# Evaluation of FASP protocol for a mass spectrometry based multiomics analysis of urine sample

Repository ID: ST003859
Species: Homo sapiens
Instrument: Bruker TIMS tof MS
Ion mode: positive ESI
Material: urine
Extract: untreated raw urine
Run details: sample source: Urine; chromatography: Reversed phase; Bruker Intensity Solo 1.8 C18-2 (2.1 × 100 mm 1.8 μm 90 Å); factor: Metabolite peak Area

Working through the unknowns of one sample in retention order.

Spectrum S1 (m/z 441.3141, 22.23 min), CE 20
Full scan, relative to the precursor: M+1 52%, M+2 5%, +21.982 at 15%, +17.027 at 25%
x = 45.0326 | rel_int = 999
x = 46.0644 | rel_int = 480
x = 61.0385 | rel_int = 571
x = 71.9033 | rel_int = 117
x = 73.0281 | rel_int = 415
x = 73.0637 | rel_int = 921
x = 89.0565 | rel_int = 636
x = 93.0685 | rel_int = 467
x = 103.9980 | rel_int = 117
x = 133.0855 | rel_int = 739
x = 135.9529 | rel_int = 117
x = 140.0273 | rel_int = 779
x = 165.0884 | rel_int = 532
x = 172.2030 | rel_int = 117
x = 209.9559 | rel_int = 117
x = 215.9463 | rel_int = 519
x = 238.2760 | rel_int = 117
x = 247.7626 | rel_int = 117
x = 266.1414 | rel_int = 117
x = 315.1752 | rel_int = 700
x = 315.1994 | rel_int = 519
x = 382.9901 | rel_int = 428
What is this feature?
Best ion formula, uncertain: C25H45O6+. A better scan would help confirm this. Much of the strong signal is not assigned to this ion.

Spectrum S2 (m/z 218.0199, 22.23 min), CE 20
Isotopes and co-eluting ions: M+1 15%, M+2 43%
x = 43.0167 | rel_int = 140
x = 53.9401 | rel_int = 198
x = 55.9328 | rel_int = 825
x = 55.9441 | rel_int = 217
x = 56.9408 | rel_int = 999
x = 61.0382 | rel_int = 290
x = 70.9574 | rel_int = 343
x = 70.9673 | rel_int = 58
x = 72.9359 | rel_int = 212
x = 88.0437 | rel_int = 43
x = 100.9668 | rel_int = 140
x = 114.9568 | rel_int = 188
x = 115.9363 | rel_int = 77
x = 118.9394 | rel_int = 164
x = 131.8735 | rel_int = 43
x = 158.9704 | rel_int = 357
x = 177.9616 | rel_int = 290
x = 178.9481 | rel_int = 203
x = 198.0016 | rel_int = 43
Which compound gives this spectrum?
Reads as inorganic or metal-containing ion. Estimated probability 0.65.

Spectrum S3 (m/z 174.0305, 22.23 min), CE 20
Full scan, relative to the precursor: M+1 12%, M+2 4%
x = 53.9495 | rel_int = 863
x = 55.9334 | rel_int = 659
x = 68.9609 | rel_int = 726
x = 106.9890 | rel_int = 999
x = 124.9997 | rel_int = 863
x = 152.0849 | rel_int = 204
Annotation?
Best ion formula, uncertain: C5H8N3O2S+. A better scan would help confirm this. Much of the strong signal is not assigned to this ion.

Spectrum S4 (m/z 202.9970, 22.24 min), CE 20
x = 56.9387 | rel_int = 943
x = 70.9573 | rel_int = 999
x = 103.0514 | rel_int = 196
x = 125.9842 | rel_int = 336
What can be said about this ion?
Reads as inorganic or metal-containing ion. Estimated probability 0.65.

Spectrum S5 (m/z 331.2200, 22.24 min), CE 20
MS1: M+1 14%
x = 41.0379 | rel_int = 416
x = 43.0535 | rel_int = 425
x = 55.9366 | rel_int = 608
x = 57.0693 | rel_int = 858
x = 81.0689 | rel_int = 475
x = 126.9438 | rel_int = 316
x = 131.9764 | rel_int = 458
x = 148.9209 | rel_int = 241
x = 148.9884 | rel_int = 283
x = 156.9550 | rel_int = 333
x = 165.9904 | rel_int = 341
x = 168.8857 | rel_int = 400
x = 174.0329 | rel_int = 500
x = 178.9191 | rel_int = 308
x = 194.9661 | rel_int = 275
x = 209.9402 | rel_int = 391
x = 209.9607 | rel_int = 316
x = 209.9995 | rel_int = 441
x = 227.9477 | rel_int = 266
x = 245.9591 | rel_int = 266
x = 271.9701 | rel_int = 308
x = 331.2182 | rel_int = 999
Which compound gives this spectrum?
Low-mass fragments fit 57.0693 C4H9+, 43.0535 C3H7+, 41.0379 C3H5+. No confident formula. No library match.

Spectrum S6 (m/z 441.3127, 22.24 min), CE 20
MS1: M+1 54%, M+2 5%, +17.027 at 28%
x = 43.0299 | rel_int = 70
x = 43.0528 | rel_int = 558 | label = C3H7+
x = 45.0331 | rel_int = 999 | label = C2H5O+
x = 46.0641 | rel_int = 364
x = 96.0426 | rel_int = 70
x = 165.0885 | rel_int = 387 | label = C10H13O2+
x = 180.0517 | rel_int = 70
x = 211.1302 | rel_int = 279 | label = C12H19O3+
x = 228.0123 | rel_int = 70
x = 248.2299 | rel_int = 310
x = 287.0226 | rel_int = 70
x = 291.2262 | rel_int = 325
x = 292.2298 | rel_int = 318
x = 305.3382 | rel_int = 70
x = 315.1758 | rel_int = 116 | label = C16H27O6+
x = 322.7784 | rel_int = 70
x = 338.8372 | rel_int = 201
x = 405.6972 | rel_int = 70
Which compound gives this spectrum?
Best ion formula, uncertain: C25H45O6+. A better scan would help confirm this. Estimated probability 0.73.
Ranked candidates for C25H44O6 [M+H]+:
  CCCCCCCCCc1ccc(OCCOCCOCCOCCOCCO)cc1 (0.29)
  CCCCCCCCCc1ccccc1OCCOCCOCCOCCOCCO (0.04)
  not listed (0.67)

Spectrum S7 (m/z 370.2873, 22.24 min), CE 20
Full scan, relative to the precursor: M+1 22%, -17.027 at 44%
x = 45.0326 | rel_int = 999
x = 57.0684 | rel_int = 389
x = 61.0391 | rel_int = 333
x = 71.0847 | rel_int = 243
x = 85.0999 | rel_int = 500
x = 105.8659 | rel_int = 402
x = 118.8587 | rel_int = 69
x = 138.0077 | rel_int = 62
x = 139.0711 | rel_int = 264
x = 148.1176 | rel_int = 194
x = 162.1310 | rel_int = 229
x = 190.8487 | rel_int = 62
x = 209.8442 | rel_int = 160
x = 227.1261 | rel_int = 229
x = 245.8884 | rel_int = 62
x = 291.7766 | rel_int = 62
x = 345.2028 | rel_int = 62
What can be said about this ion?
Low-mass fragments fit 85.0999 C6H13+, 71.0847 C5H11+, 57.0684 C4H9+, 45.0326 C2H5O+. No confident formula. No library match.

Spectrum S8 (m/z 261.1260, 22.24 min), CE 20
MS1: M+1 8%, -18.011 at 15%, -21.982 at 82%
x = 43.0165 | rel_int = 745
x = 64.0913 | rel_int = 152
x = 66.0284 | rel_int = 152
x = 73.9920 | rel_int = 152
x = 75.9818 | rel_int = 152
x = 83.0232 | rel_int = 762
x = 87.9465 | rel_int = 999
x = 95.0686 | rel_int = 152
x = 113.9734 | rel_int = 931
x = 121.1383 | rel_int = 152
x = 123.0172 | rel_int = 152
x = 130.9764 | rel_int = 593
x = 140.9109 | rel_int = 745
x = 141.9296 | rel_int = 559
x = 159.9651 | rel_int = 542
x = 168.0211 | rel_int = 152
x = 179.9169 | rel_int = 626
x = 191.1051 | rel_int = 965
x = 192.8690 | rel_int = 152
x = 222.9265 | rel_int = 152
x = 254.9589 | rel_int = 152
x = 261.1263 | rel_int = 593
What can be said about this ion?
Best ion formula, uncertain: C10H22NaO6+. This ion alone may not settle the call. Much of the strong signal is not assigned to this ion.

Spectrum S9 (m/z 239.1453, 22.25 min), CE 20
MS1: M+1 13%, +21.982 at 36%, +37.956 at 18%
x = 43.0539 | rel_int = 258 | label = C3H7+
x = 45.0331 | rel_int = 999 | label = C2H5O+
x = 62.0877 | rel_int = 43
x = 73.0284 | rel_int = 143 | label = C3H5O2+
x = 148.9937 | rel_int = 43
x = 181.0462 | rel_int = 186
What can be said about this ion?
Ion C10H23O6+, likely [M+H]+ of C10H22O6; structure open. A better scan would help confirm this. Estimated probability 0.91.
Ranked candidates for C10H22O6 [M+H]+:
  pentaethylene glycol, OCCOCCOCCOCCOCCO (0.27)
  not listed (0.73)

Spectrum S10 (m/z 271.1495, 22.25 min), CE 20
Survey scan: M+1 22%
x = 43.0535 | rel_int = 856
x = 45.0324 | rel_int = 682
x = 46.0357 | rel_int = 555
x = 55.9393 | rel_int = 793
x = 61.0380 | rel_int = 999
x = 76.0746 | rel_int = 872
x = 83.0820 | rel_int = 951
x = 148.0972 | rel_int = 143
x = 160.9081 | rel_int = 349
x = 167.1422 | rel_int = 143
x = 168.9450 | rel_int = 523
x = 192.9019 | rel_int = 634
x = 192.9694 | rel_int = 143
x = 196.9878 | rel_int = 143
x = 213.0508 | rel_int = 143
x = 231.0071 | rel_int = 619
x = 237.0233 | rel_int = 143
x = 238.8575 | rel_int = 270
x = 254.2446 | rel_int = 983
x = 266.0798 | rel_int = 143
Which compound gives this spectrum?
Low-mass fragments fit 76.0746 C3H10NO+, 45.0324 C2H5O+, 43.0535 C3H7+. No confident formula. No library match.

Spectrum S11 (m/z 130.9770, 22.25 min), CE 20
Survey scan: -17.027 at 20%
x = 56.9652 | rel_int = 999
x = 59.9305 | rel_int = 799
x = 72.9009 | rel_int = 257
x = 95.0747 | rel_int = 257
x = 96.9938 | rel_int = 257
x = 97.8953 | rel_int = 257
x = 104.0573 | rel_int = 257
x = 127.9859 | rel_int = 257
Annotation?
Reads as inorganic or metal-containing ion. Estimated probability 0.65.

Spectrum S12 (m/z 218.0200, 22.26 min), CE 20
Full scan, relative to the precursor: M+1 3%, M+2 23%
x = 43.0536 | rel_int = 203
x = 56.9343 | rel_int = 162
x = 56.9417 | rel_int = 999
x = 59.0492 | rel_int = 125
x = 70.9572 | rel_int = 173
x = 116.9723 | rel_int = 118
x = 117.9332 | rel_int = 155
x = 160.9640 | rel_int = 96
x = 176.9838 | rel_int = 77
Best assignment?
Reads as inorganic or metal-containing ion. Estimated probability 0.65.

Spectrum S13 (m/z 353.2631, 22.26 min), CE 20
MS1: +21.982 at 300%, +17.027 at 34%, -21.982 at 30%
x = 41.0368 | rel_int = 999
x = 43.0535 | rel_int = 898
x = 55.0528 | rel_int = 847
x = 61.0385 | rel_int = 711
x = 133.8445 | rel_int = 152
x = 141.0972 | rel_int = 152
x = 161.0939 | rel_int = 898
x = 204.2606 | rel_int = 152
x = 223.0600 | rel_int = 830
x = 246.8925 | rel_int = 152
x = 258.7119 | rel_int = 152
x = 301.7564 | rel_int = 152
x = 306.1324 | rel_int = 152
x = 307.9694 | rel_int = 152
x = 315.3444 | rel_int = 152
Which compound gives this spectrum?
Low-mass fragments fit 55.0528 C4H7+, 43.0535 C3H7+, 41.0368 C3H5+. No confident formula. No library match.

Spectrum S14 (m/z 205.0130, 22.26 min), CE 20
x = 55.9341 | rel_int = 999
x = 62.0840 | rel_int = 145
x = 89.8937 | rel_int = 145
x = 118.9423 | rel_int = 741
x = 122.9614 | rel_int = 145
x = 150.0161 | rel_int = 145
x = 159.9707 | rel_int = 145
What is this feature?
Reads as inorganic or metal-containing ion. Estimated probability 0.65.

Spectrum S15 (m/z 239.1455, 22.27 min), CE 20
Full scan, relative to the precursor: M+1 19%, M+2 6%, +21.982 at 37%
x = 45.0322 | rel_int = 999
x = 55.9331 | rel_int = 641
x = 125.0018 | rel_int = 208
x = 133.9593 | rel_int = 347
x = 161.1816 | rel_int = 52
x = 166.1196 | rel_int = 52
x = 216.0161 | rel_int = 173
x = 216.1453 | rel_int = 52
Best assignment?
Ion formula C10H23O6+; adduct and structure open. A better scan would help confirm this. Much of the strong signal is not assigned to this ion.

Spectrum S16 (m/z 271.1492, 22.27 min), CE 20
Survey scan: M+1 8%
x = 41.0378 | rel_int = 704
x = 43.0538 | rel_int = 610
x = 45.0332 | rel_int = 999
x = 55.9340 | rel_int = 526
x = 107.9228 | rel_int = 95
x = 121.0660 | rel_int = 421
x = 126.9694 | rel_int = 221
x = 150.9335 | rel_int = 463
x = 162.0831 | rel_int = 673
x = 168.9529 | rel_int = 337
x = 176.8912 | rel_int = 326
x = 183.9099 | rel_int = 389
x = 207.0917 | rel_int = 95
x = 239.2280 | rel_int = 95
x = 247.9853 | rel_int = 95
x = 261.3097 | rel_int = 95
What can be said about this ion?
Low-mass fragments fit 45.0332 C2H5O+, 43.0538 C3H7+, 41.0378 C3H5+. No confident formula. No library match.

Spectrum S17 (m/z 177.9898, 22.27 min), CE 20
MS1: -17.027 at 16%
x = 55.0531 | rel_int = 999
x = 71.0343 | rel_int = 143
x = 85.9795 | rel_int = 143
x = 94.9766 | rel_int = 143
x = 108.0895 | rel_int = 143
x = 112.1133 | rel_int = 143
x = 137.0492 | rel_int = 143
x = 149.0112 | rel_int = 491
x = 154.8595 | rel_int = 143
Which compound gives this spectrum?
Reads as inorganic or metal-containing ion. A better scan would help confirm this. Estimated probability 0.76.

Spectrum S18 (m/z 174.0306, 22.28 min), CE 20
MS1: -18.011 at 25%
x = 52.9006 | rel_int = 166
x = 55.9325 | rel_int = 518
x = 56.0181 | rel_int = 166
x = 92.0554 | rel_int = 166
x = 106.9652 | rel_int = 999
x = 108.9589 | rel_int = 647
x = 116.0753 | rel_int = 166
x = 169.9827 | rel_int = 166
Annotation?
Reads as inorganic or metal-containing ion. Estimated probability 0.65.

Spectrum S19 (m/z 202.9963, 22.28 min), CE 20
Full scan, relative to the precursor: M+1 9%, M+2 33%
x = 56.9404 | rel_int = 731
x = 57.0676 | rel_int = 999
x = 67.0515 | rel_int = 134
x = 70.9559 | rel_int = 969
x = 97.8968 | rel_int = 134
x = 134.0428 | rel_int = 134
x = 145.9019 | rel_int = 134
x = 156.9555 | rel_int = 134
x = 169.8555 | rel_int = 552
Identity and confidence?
Reads as inorganic or metal-containing ion. Estimated probability 0.80.

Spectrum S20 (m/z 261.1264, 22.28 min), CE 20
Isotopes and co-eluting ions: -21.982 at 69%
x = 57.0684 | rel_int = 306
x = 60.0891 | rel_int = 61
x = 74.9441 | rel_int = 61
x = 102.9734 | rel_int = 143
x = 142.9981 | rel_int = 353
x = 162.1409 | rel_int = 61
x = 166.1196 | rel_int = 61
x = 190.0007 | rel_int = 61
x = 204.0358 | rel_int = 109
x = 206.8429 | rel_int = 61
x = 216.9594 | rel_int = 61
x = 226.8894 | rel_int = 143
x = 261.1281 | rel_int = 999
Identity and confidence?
Best ion formula, uncertain: C10H22NaO6+. This ion alone may not settle the call.

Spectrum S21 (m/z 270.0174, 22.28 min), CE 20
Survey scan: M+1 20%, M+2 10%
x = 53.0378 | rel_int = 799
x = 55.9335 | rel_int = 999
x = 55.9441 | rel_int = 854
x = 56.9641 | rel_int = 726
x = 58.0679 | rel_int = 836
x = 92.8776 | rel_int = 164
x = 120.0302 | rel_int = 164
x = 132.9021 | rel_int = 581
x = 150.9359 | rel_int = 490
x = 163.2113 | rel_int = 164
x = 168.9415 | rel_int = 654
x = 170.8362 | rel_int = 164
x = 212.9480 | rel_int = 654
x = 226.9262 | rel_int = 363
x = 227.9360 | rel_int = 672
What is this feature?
Reads as inorganic or metal-containing ion. Estimated probability 0.65.

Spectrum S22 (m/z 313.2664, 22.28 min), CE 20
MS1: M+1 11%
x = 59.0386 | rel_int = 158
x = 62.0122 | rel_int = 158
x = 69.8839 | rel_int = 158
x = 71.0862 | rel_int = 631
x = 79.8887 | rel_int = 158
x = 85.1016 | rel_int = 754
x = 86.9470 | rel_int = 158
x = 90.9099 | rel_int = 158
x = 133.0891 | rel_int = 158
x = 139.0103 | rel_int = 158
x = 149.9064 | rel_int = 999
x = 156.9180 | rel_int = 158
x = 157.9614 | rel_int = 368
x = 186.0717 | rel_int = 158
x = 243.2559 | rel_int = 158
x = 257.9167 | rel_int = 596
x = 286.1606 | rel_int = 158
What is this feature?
Low-mass fragments fit 85.1016 C6H13+, 71.0862 C5H11+. No confident formula. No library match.
